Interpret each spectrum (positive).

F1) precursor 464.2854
STRONG, over 15% at m/z 89.0599 [C4H9O2+], 121.0649 [C8H9O+], 122.0684, 133.0869, 165.0907 [C10H13O2+].
WEAK, up to 15% at m/z 91.0542, 93.0707 [C7H9+], 119.0491, 119.0852, 147.0799 [C10H11O+], 166.0948, 177.1129 [C8H17O4+], 209.1180 [C12H17O3+], 447.2613.
Call: Tentatively OCCOCCOCCOCCOCCOCCOCCOCCOc1ccccc1 (C22H38O9, [M+NH4]+). Class: Phenol ethers. Retention 4.4 min.
Chance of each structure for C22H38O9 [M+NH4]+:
- 0.67 OCCOCCOCCOCCOCCOCCOCCOCCOc1ccccc1
- 0.33 not listed

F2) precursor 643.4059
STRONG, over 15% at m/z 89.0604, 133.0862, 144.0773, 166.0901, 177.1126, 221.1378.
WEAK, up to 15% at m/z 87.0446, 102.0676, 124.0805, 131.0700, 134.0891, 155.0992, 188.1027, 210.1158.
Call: By mass alone: 131.0700 C6H11O3+, 89.0604 C4H9O2+, 87.0446 C4H7O2+. Retention 4.2 min.

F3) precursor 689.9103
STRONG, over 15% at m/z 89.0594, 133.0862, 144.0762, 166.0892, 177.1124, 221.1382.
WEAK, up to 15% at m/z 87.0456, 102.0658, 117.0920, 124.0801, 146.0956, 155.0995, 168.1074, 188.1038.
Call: By mass alone: 144.0762 C5H10N3O2+, 102.0658 C3H8N3O+, 89.0594 C4H9O2+. Retention 4.3 min.

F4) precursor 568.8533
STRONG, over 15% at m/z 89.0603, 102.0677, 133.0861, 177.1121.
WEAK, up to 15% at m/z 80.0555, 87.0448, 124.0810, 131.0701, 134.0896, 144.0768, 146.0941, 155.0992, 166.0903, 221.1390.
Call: By mass alone: 144.0768 C5H10N3O2+, 131.0701 C6H11O3+, 89.0603 C4H9O2+. Retention 4.1 min.

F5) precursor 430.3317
STRONG, over 15% at m/z 430.3315 [precursor].
WEAK, up to 15% at m/z 82.0652 [C5H8N+], 100.0763 [C5H10NO+], 128.0707 [C6H10NO2+], 129.0740, 135.0809 [C9H11O+], 140.1076 [C8H14NO+], 156.1040, 159.1205, 161.1319 [C12H17+], 255.2112 [C19H27+], 273.2220 [C19H29O+], 274.2234, 412.3181.
Call: C27H44NO3+; most likely C27H43NO3 as [M+H]+. No structure assigned. Class: Steroids and steroid derivatives. Retention 4.3 min.

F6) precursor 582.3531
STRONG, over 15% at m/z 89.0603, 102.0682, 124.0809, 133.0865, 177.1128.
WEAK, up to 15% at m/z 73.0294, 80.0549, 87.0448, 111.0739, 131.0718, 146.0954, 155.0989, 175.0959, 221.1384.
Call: By mass alone: 89.0603 C4H9O2+. Retention 4.1 min.

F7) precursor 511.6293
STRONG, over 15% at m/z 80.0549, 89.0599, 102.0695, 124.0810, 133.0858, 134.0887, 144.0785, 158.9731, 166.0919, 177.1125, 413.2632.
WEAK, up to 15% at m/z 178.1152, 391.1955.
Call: By mass alone: 89.0599 C4H9O2+. Retention 4.3 min.

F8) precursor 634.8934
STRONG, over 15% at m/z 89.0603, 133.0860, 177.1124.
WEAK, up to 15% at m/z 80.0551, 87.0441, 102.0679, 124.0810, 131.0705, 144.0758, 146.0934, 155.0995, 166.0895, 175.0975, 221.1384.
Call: By mass alone: 131.0705 C6H11O3+, 89.0603 C4H9O2+, 87.0441 C4H7O2+. Retention 4.2 min.

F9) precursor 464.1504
STRONG, over 15% at m/z 89.0603, 98.0971 [C6H12N+], 133.0863, 164.0706 [C9H10NO2+], 176.0708 [C10H10NO2+], 177.1115, 218.1183 [C13H16NO2+], 301.0861 [C14H19Cl2N2O+], 302.0887, 303.0844, 464.1499 [precursor].
WEAK, up to 15% at m/z 144.0770 [C5H10N3O2+], 259.0406 [C11H13Cl2N2O+], 304.0859.
Call: Tentatively O=C1CCc2ccc(OCCCCN3CCN(c4ccc(O)c(Cl)c4Cl)CC3)cc2N1 (C23H27Cl2N3O3, [M+H]+). Class: Diazinanes. Retention 4.2 min.
Chance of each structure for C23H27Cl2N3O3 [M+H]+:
- 0.57 O=C1CCc2ccc(OCCCCN3CCN(c4ccc(O)c(Cl)c4Cl)CC3)cc2N1
- 0.06 O=C1CCc2ccc(OCCCCN3CC[N+]([O-])(c4cccc(Cl)c4Cl)CC3)cc2N1
- 0.05 O=C1CCc2ccc(OCCCC[N+]3([O-])CCN(c4cccc(Cl)c4Cl)CC3)cc2N1
- 0.32 not listed

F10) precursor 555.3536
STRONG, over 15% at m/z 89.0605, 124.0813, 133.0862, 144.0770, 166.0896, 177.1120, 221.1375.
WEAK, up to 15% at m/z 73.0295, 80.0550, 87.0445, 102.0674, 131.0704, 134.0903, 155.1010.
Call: By mass alone: 144.0770 C5H10N3O2+, 131.0704 C6H11O3+, 87.0445 C4H7O2+. Retention 4.1 min.

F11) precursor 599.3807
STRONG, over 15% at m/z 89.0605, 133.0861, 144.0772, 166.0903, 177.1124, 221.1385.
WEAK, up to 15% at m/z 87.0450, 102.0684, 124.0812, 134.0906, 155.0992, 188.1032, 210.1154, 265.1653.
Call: By mass alone: 144.0772 C5H10N3O2+. Retention 4.1 min.

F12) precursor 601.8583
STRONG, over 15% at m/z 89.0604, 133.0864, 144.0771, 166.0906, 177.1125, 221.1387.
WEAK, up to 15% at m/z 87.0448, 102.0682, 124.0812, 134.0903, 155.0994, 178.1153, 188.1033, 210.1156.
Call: By mass alone: 144.0771 C5H10N3O2+, 89.0604 C4H9O2+. Retention 4.1 min.

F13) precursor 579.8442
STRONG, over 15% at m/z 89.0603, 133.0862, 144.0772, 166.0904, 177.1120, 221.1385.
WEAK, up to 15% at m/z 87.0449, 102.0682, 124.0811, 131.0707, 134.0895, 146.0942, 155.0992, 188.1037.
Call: By mass alone: 144.0772 C5H10N3O2+, 131.0707 C6H11O3+, 89.0603 C4H9O2+. Retention 4.1 min.

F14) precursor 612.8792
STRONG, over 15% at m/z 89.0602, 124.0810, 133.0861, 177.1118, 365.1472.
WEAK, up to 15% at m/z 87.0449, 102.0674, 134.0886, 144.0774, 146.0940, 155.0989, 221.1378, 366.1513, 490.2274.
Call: By mass alone: 89.0602 C4H9O2+. Retention 4.1 min.

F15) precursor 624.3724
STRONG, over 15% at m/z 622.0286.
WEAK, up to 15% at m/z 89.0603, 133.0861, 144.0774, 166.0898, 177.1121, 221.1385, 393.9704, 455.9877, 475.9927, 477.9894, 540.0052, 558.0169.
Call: By mass alone: 89.0603 C4H9O2+. Retention 4.2 min.

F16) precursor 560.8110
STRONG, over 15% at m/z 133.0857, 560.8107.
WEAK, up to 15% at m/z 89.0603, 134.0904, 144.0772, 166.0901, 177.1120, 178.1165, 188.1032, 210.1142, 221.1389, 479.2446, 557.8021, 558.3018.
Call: By mass alone: 144.0772 C5H10N3O2+, 89.0603 C4H9O2+. Retention 4.1 min.

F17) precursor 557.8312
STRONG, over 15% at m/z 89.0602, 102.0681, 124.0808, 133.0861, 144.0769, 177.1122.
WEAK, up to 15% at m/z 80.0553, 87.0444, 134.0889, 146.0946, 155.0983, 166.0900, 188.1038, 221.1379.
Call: By mass alone: 144.0769 C5H10N3O2+, 89.0602 C4H9O2+, 87.0444 C4H7O2+. Retention 4.1 min.

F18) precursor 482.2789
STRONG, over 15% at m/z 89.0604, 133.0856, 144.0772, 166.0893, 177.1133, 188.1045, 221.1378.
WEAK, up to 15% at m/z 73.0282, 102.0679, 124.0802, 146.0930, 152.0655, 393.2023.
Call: By mass alone: 144.0772 C5H10N3O2+, 89.0604 C4H9O2+, 73.0282 C3H5O2+. Retention 4.3 min.

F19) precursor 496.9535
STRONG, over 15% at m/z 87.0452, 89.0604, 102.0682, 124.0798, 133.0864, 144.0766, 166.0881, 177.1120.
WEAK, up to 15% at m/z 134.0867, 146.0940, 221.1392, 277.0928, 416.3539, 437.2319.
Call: By mass alone: 144.0766 C5H10N3O2+. Retention 4.3 min.

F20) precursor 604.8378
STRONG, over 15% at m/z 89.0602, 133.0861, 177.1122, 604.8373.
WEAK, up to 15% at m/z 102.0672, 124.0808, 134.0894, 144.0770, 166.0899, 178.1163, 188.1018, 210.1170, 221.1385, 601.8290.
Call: By mass alone: 144.0770 C5H10N3O2+, 89.0602 C4H9O2+. Retention 4.1 min.

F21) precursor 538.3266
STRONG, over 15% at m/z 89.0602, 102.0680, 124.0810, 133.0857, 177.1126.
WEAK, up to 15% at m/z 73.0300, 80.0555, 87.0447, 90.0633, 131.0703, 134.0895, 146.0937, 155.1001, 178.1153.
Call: By mass alone: 131.0703 C6H11O3+, 89.0602 C4H9O2+, 87.0447 C4H7O2+. Retention 4.0 min.

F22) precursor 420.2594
STRONG, over 15% at m/z 121.0649 [C8H9O+], 165.0906 [C10H13O2+].
WEAK, up to 15% at m/z 89.0592 [C4H9O2+], 91.0546 [C7H7+], 93.0702 [C7H9+], 103.0529, 119.0490, 122.0698, 133.0857, 147.0812 [C10H11O+], 177.1124 [C8H17O4+], 209.1181 [C12H17O3+], 345.1866, 418.2119.
Call: [M+NH4]+ of C20H34O8, probably OCCOCCOCCOCCOCCOCCOCCOc1ccccc1. Class: Phenol ethers. Retention 4.3 min.
Chance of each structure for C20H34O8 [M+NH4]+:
- 0.76 OCCOCCOCCOCCOCCOCCOCCOc1ccccc1
- 0.24 not listed

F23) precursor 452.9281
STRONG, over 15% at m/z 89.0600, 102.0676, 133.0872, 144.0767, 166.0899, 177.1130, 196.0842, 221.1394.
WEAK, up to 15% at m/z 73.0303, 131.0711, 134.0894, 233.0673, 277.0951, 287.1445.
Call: By mass alone: 144.0767 C5H10N3O2+, 89.0600 C4H9O2+. Retention 4.2 min.

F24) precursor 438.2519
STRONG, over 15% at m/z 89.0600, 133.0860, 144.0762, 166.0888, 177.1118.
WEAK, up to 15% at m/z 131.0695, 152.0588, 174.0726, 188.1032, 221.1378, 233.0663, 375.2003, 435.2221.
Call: By mass alone: 89.0600 C4H9O2+. Retention 4.2 min.

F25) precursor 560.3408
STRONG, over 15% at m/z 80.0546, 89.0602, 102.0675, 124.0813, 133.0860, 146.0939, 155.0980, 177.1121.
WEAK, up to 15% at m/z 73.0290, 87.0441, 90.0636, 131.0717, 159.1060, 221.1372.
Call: By mass alone: 89.0602 C4H9O2+, 87.0441 C4H7O2+, 73.0290 C3H5O2+. Retention 4.1 min.

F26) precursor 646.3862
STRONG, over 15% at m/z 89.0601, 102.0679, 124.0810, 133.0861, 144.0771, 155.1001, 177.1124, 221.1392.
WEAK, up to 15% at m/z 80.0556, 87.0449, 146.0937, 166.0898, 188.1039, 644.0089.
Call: By mass alone: 144.0771 C5H10N3O2+, 89.0601 C4H9O2+. Retention 4.2 min.

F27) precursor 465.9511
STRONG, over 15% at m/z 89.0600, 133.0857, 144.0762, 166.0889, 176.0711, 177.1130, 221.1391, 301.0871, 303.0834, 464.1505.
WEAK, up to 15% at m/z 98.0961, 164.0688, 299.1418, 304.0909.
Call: By mass alone: 144.0762 C5H10N3O2+, 98.0961 C6H12N+, 89.0600 C4H9O2+. Retention 4.3 min.

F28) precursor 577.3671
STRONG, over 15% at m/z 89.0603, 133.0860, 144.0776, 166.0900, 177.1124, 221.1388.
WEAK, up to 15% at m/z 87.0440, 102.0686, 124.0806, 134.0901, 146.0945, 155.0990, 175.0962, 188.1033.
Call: By mass alone: 89.0603 C4H9O2+, 87.0440 C4H7O2+. Retention 4.1 min.

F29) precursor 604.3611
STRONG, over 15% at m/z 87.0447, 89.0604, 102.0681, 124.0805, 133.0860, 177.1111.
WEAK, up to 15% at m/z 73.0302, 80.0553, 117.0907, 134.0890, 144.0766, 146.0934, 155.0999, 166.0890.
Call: By mass alone: 144.0766 C5H10N3O2+, 87.0447 C4H7O2+. Retention 4.2 min.

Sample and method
Organism: Homo sapiens
MS platform: maXis
Preparation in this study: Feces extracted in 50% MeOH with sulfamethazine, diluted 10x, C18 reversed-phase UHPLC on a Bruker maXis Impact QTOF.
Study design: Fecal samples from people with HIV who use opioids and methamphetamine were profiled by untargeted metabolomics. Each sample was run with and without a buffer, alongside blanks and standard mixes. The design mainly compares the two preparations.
Sample metadata: treatment: with buffer; clinical group: HIV infection with opioid and methamphetamine addiction; extract: 50% methanol; material: feces; method: C18 RP-UHPLC, Bruker maXis Impact
Project: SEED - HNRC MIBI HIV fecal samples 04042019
Tags: CMI, SEED, HIV, fecal, Human
